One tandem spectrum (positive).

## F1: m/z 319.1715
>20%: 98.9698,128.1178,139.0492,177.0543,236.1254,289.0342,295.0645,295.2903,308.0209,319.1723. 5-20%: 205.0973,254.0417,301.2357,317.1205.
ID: Tentative composition C13H28NaO7+. Another ion of the same compound would help confirm this. Much of the strong signal is not assigned to this ion. Elutes at 1.9 min.

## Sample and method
Organism: Citrus sinensis
Acquired on: maXis 4G
Sample: extract: ethanol (100%); material: leaf
Data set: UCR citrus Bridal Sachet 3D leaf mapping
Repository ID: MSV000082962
